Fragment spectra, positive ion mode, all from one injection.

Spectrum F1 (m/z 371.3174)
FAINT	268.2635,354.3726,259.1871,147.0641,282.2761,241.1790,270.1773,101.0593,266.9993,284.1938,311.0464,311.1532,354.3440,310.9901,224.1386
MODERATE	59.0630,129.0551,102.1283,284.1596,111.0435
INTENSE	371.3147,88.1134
Low-mass fragments fit 129.0551 C6H9O3+, 102.1283 C6H16N+. Formula: undetermined. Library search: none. Elutes at 17.3 min.

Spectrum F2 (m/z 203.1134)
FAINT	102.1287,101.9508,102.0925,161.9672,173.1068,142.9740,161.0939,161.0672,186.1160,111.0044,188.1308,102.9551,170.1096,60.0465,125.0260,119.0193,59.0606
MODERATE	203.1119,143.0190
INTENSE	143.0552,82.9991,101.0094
Formula: undetermined. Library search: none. Elutes at 17.8 min.

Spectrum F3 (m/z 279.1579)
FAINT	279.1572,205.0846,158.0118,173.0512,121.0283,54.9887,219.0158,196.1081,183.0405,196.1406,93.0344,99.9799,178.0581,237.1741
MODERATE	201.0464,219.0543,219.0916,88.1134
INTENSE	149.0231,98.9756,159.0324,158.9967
Probably not a sample metabolite as such: calcium adduct ion, CaC10H27N2O4+. Elutes at 11.2 min.

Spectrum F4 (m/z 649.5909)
FAINT	361.3099 [C24H41O2+],373.3090 [C25H41O2+],81.0714,562.3988,387.3235,347.2929,647.5214,455.3903 [C31H51O2+],301.2851,287.2725 [C21H35+],441.3772,355.3324,243.2139,319.2603,257.2246,229.1942,149.1321,333.2791,497.4381,415.3563
MODERATE	369.3512 [C27H45+]
INTENSE	649.5921 [C45H77O2+ (precursor)]
A weak lead: CE 18:2, C45H76O2, [M+H]+. Elutes at 10.7 min.

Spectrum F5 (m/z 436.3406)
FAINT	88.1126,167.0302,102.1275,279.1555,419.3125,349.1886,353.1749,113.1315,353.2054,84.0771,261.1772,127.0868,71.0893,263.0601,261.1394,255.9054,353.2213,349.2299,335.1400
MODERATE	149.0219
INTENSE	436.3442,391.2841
Mass differences fit C2H7N to 391.2841. Low-mass fragments fit 102.1275 C6H16N+, 88.1126 C5H14N+. Formula: undetermined. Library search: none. Elutes at 11.3 min.

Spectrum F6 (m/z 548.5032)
FAINT	489.2545,163.1120 [C11H15O+],102.1280,317.1049,205.1229,88.1128,219.1736,468.3834,461.2857,513.4169,488.2302,71.0884
MODERATE	149.0592 [C9H9O2+],167.0706 [C9H11O3+],107.0495 [C7H7O+],531.4778 [C35H63O3+]
INTENSE	475.4146 [C31H55O3+],548.5030 [C35H66NO3+ (precursor)],419.3519 [C27H47O3+]
Likely Irganox 1076, CCCCCCCCCCCCCCCCCCOC(=O)CCc1cc(C(C)(C)C)c(O)c(C(C)(C)C)c1 or a close isomer (C35H62O3, [M+NH4]+). Class: Fatty Acyls. Elutes at 17.7 min.
Chance of each structure for C35H62O3 [M+NH4]+: 39% Irganox 1076, CCCCCCCCCCCCCCCCCCOC(=O)CCc1cc(C(C)(C)C)c(O)c(C(C)(C)C)c1; 3% octadecyl 3-(2,3-ditert-butyl-4-hydroxyphenyl)propanoate, CCCCCCCCCCCCCCCCCCOC(=O)CCc1ccc(O)c(C(C)(C)C)c1C(C)(C)C; 58% none of these

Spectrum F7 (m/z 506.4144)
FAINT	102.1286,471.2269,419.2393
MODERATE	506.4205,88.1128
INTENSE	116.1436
Low-mass fragments fit 116.1436 C7H18N+, 88.1128 C5H14N+. Formula: undetermined. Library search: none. Elutes at 14.5 min.

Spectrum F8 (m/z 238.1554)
FAINT	155.0821 [C7H11N2O2+],154.0610 [C6H8N3O2+],112.0495,89.1170,136.9220,137.0352 [C6H5N2O2+],137.0738,221.1367,179.0776,95.0256,136.0536,127.0885,85.0403,155.1188,109.0513,221.1595
MODERATE	196.1436 [C10H18N3O+],84.0813 [C5H10N+],154.0950,196.1087 [C9H14N3O2+]
INTENSE	88.1129 [C5H14N+],238.1548 [C12H20N3O2+ (precursor)]
Best ion formula, uncertain: C12H20N3O2+. Another ion of the same compound would help confirm this. Elutes at 17.9 min.

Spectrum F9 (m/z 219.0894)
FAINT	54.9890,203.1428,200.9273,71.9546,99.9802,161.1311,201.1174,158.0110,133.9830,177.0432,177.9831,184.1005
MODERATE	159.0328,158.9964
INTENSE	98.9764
Likely metal adduct ion. Elutes at 11.6 min.

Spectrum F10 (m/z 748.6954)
FAINT	319.1930,369.3523 [C27H45+],370.3587 [C27H46+•],320.1977,379.2087,380.2172,731.7203,370.3413,730.7323,83.0868,629.5353,731.7523,731.7679,100.0780,379.2274,259.2453,184.0767,695.7607,55.0574,149.1397
MODERATE	100.1129
INTENSE	748.6962 [C51H90NO2+ (precursor)]
Best ion formula, uncertain: C51H90NO2+. Elutes at 10.7 min.

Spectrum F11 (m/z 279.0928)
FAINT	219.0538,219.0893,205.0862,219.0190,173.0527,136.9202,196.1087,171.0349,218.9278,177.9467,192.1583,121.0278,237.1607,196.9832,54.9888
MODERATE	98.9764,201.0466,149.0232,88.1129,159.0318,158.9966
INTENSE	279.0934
Ion formula C18H16OP+; adduct and structure open. Much of the strong signal is not assigned to this ion. Elutes at 17.9 min.

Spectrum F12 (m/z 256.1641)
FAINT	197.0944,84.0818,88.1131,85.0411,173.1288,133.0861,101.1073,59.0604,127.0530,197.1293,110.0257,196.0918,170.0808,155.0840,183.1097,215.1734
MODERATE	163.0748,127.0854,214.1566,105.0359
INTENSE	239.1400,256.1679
Low-mass fragments fit 173.1288 C8H17N2O2+, 133.0861 C6H13O3+, 101.1073 C5H13N2+, 59.0604 C2H7N2+. Formula: undetermined. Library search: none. Elutes at 17.9 min.

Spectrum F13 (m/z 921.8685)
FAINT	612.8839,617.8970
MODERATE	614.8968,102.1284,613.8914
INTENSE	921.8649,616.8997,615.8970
Best ion formula, uncertain: C58H114NO6+. The selected precursor is its M+1 isotope peak. Elutes at 10.4 min.

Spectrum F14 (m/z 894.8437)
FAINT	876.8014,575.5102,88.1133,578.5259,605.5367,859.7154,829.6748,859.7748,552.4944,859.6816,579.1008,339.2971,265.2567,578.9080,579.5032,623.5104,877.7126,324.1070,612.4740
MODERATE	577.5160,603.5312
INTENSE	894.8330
Ion formula C56H112NO6+; adduct and structure open. Elutes at 10.5 min.

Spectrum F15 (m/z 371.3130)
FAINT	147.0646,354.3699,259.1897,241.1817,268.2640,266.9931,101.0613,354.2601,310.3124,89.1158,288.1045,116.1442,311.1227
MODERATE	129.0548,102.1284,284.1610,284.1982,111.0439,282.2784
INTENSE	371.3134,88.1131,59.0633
Low-mass fragments fit 129.0548 C6H9O3+, 116.1442 C7H18N+, 102.1284 C6H16N+. Formula: undetermined. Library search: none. Elutes at 16.0 min.

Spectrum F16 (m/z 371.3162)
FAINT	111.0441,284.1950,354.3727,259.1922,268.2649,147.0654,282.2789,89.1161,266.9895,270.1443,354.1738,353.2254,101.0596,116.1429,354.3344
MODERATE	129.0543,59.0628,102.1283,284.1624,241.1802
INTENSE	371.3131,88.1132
Best ion formula, uncertain: C22H43O4+. Elutes at 13.1 min.

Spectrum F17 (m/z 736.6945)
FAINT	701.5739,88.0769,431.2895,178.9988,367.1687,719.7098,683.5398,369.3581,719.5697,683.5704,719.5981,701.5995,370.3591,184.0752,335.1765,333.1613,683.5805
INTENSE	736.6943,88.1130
Low-mass fragments fit 88.1130 C5H14N+. Formula candidates: C50H90NO2+ 0.36. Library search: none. Elutes at 10.7 min.

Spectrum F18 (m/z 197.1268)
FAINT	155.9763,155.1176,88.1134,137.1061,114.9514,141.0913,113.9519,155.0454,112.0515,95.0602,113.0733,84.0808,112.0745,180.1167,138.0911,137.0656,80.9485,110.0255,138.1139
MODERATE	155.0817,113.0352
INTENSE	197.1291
Mass differences fit C2H2O to 155.1176, C2H4O2 to 137.1061. Low-mass fragments fit 155.0817 C7H11N2O2+, 141.0913 C8H13O2+, 95.0602 C5H7N2+. Formula: undetermined. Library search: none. Elutes at 12.5 min.

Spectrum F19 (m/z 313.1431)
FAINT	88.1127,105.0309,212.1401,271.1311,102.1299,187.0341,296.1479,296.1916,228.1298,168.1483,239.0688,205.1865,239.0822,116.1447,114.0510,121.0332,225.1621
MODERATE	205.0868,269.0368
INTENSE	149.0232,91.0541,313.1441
Low-mass fragments fit 91.0541 C7H7+, 88.1127 C5H14N+. Possible markers: 91.0541 (benzyl or tropylium). Formula: undetermined. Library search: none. Elutes at 11.2 min.

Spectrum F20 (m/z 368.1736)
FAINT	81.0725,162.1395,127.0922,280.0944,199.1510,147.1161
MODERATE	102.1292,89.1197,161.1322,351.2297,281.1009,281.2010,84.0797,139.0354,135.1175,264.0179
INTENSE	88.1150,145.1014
Low-mass fragments fit 161.1322 C12H17+, 145.1014 C11H13+, 135.1175 C10H15+. Formula: undetermined. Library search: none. Elutes at 10.7 min.

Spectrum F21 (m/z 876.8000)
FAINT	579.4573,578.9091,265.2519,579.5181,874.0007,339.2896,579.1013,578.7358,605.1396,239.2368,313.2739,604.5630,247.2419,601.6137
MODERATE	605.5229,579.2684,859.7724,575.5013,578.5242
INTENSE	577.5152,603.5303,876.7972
Ion formula C55H106NO6+; adduct and structure open. This scan alone may not settle the call. Elutes at 10.5 min.

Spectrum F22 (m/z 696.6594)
FAINT	161.1316,397.3780,233.2261,243.2106,259.2399,579.5397,147.1175,580.5256
MODERATE	696.6625 [C47H86NO2+ (precursor)],581.5397
INTENSE	369.3517 [C27H45+]
A weak lead: CE 20:1, C47H82O2, [M+NH4]+. Elutes at 11.2 min.

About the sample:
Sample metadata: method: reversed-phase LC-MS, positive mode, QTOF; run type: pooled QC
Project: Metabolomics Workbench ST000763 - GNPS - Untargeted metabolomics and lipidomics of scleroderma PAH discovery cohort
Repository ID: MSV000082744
